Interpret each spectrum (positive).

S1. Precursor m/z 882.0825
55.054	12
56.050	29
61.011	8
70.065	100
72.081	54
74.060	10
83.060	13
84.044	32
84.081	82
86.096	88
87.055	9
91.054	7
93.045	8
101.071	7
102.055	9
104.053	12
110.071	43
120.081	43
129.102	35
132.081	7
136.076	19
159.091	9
By mass alone: 159.091 C10H11N2+, 136.076 C8H10NO+, 132.081 C9H10N+, 129.102 C6H13N2O+, 120.081 C8H10N+, 110.071 C5H8N3+, 102.055 C4H8NO2+, 101.071 C4H9N2O+, 93.045 C5H5N2+, 91.054 C7H7+, 87.055 C3H7N2O+, 86.096 C5H12N+, 84.081 C5H10N+, 84.044 C4H6NO+, 83.060 C4H7N2+, 74.060 C3H8NO+, 72.081 C4H10N+, 70.065 C4H8N+, 56.050 C3H6N+, 55.054 C4H7+. Possible markers: 136.076 (tyrosine immonium), 120.081 (phenylalanine immonium), 110.071 (histidine immonium). Eluted at 5.3 min.

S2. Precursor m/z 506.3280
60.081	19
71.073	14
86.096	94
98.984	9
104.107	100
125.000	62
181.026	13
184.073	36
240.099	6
By mass alone: 104.107 C5H14NO+, 86.096 C5H12N+, 60.081 C3H10N+. Possible markers: 104.107 (choline). Eluted at 7.9 min.

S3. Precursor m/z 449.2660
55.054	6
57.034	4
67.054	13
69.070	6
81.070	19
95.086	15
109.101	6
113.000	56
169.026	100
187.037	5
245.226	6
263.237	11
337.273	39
Tentatively CCCCCC=CCC=CCCCCCCCC(=O)OCC(O)COP(=O)(O)OC or a related isomer (C22H41O7P, [M+H]+). Class: Glycerophospholipids. Estimated probability 0.53. Eluted at 9.1 min.
Possible structures for C22H41O7P [M+H]+ (probability): 0.53 CCCCCC=CCC=CCCCCCCCC(=O)OCC(O)COP(=O)(O)OC | 0.04 CCCCCC=CCC=CCCCCCCCC(=O)OC(CO)COP(=O)(O)OC (in silico) | 0.43 something else
Peak formulas, by exact mass: 55.054 = C4H7+ | 57.034 = C3H5O+ | 67.054 = C5H7+ | 69.070 = C5H9+ | 81.070 = C6H9+ | 95.086 = C7H11+ | 109.101 = C8H13+ | 113.000 = CH6O4P+ | 169.026 = C4H10O5P+ | 187.037 = C4H12O6P+ | 245.226 = C18H29+ | 263.237 = C18H31O+ | 337.273 = C21H37O3+

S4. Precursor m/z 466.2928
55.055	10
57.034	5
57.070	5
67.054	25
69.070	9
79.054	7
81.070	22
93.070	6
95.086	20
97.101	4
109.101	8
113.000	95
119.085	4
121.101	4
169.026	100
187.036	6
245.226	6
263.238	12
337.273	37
Tentatively CCCCCC=CCC=CCCCCCCCC(=O)OCC(O)COP(=O)(O)OC or a related isomer (C22H41O7P, [M+NH4]+). Estimated probability 0.60. Eluted at 9.0 min.
Possible structures for C22H41O7P [M+NH4]+ (probability): 0.60 CCCCCC=CCC=CCCCCCCCC(=O)OCC(O)COP(=O)(O)OC | 0.40 something else
Peak formulas, by exact mass: 55.055 = C4H7+ | 57.034 = C3H5O+ | 57.070 = C4H9+ | 67.054 = C5H7+ | 69.070 = C5H9+ | 79.054 = C6H7+ | 81.070 = C6H9+ | 93.070 = C7H9+ | 95.086 = C7H11+ | 97.101 = C7H13+ | 109.101 = C8H13+ | 113.000 = CH6O4P+ | 119.085 = C9H11+ | 121.101 = C9H13+ | 169.026 = C4H10O5P+ | 187.036 = C4H12O6P+ | 245.226 = C18H29+ | 337.273 = C21H37O3+

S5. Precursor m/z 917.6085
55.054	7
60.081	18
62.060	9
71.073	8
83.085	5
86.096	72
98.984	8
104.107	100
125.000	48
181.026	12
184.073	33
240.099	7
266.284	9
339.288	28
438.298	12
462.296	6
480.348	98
By mass alone: 104.107 C5H14NO+, 86.096 C5H12N+, 62.060 C2H8NO+, 60.081 C3H10N+, 55.054 C4H7+. Possible markers: 104.107 (choline). Eluted at 7.7 min.

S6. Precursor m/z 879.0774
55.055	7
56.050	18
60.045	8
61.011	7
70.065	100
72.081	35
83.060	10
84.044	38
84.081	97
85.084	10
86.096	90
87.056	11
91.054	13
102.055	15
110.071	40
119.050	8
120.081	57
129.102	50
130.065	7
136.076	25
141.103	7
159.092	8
By mass alone: 159.092 C10H11N2+, 141.103 C7H13N2O+, 136.076 C8H10NO+, 130.065 C9H8N+, 129.102 C6H13N2O+, 120.081 C8H10N+, 110.071 C5H8N3+, 102.055 C4H8NO2+, 91.054 C7H7+, 87.056 C3H7N2O+, 86.096 C5H12N+, 84.081 C5H10N+, 84.044 C4H6NO+, 83.060 C4H7N2+, 72.081 C4H10N+, 70.065 C4H8N+, 60.045 C2H6NO+, 56.050 C3H6N+, 55.055 C4H7+. Possible markers: 136.076 (tyrosine immonium), 120.081 (phenylalanine immonium), 110.071 (histidine immonium). Eluted at 5.2 min.

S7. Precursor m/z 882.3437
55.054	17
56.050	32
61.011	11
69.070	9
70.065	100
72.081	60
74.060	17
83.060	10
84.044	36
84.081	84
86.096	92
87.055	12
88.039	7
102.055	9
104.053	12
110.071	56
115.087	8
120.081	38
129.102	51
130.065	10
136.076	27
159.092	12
By mass alone: 159.092 C10H11N2+, 136.076 C8H10NO+, 130.065 C9H8N+, 129.102 C6H13N2O+, 120.081 C8H10N+, 115.087 C5H11N2O+, 110.071 C5H8N3+, 102.055 C4H8NO2+, 88.039 C3H6NO2+, 87.055 C3H7N2O+, 86.096 C5H12N+, 84.081 C5H10N+, 84.044 C4H6NO+, 83.060 C4H7N2+, 74.060 C3H8NO+, 72.081 C4H10N+, 70.065 C4H8N+, 69.070 C5H9+, 56.050 C3H6N+, 55.054 C4H7+. Possible markers: 136.076 (tyrosine immonium), 120.081 (phenylalanine immonium), 110.071 (histidine immonium). Eluted at 5.2 min.

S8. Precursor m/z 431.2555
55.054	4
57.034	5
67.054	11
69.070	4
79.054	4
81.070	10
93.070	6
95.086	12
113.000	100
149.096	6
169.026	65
Best ion formula, uncertain: C22H40O6P+. This ion alone may not settle the call. Estimated probability 0.90. Eluted at 9.0 min.
Peak formulas, by exact mass: 55.054 = C4H7+ | 57.034 = C3H5O+ | 67.054 = C5H7+ | 69.070 = C5H9+ | 79.054 = C6H7+ | 81.070 = C6H9+ | 93.070 = C7H9+ | 95.086 = C7H11+ | 113.000 = CH6O4P+ | 149.096 = C10H13O+ | 169.026 = C4H10O5P+

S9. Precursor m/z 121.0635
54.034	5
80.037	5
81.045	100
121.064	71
By mass alone: 81.045 C4H5N2+, 54.034 C3H4N+. Eluted at 9.9 min.

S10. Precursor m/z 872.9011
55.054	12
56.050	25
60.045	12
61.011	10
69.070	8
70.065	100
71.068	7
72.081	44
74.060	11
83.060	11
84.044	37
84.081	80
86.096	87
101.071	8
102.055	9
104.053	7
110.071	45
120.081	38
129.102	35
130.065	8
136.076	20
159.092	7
By mass alone: 159.092 C10H11N2+, 136.076 C8H10NO+, 130.065 C9H8N+, 129.102 C6H13N2O+, 120.081 C8H10N+, 110.071 C5H8N3+, 102.055 C4H8NO2+, 101.071 C4H9N2O+, 86.096 C5H12N+, 84.081 C5H10N+, 84.044 C4H6NO+, 83.060 C4H7N2+, 74.060 C3H8NO+, 72.081 C4H10N+, 70.065 C4H8N+, 69.070 C5H9+, 60.045 C2H6NO+, 56.050 C3H6N+, 55.054 C4H7+. Possible markers: 136.076 (tyrosine immonium), 120.081 (phenylalanine immonium), 110.071 (histidine immonium). Eluted at 5.2 min.

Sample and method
Sample origin: Mus musculus
Mass spectrometer: Q Exactive
Study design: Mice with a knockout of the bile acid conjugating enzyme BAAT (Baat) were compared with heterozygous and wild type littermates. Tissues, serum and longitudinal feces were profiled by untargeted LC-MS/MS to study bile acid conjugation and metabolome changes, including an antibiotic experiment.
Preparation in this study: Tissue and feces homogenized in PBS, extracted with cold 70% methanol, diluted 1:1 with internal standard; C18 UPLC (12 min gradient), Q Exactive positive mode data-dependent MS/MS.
Run details: material: cecum; extract: 70% methanol
Title: BAAT knockout mouse metabolome
Keywords: Mouse, bile acid, BAAT
